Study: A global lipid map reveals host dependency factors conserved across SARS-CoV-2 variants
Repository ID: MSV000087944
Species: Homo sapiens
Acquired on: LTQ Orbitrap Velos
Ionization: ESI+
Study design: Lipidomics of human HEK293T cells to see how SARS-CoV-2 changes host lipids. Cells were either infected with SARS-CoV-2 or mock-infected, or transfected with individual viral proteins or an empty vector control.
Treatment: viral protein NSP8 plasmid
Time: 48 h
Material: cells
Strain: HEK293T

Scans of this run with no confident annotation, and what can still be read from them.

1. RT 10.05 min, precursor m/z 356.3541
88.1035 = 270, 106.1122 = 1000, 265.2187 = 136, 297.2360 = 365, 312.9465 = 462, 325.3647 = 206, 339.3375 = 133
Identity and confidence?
The ion is C22H46NO2+. Much of the strong signal is not assigned to this ion.

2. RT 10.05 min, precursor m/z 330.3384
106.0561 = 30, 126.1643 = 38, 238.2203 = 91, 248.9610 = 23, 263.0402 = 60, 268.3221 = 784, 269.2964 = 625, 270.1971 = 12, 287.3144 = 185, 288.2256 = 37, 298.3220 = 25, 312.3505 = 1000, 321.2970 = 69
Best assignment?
Tentative composition C20H44NO2+. This scan alone may not settle the call. Much of the strong signal is not assigned to this ion.

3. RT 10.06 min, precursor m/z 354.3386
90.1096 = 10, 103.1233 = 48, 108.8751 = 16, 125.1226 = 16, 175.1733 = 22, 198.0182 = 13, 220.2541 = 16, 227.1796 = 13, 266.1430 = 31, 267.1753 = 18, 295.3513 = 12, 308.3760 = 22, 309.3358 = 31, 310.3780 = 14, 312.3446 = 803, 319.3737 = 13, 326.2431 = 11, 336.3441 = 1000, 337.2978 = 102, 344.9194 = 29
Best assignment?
Tentative composition C22H44NO2+. This scan alone may not settle the call. Much of the strong signal is not assigned to this ion.

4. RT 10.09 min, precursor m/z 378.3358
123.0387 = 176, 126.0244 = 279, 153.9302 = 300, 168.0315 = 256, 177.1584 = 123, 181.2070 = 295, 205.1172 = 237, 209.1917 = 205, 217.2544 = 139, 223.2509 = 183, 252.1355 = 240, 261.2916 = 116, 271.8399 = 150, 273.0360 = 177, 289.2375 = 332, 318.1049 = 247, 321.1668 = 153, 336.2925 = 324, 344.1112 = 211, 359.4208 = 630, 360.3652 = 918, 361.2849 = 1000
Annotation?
Tentative composition C22H45NNaO2+. Another ion of the same compound would help confirm this. Much of the strong signal is not assigned to this ion.

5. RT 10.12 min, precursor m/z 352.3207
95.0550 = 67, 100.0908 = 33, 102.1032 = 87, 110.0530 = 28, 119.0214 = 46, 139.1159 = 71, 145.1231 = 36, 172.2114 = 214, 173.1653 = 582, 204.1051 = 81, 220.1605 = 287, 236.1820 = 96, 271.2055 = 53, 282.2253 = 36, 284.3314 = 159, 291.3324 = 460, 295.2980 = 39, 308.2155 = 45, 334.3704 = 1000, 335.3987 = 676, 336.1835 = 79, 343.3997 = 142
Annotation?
The ion is C20H43NNaO2+. Another ion of the same compound would help confirm this. Much of the strong signal is not assigned to this ion.

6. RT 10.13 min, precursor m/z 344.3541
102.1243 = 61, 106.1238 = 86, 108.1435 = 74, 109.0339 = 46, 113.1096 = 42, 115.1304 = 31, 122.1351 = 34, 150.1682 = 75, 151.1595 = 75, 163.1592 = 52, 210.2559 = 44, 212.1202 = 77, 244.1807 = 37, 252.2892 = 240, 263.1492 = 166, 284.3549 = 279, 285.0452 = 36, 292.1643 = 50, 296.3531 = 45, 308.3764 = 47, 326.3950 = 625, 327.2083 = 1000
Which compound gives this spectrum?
Tentative composition C21H46NO2+. Much of the strong signal is not assigned to this ion.

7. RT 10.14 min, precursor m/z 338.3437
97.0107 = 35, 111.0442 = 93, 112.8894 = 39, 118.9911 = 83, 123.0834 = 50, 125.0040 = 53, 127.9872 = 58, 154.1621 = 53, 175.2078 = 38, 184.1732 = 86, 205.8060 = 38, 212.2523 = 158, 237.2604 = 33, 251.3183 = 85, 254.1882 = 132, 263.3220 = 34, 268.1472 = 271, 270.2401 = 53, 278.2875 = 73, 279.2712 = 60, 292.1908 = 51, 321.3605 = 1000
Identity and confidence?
The ion is C22H44NO+. This scan alone may not settle the call. Much of the strong signal is not assigned to this ion.

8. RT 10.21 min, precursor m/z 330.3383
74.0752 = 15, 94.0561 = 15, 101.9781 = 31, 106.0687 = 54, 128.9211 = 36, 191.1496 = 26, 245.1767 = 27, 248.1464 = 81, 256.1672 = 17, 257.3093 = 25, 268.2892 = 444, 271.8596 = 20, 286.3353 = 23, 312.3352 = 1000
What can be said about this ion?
Tentative composition C20H44NO2+. Much of the strong signal is not assigned to this ion.
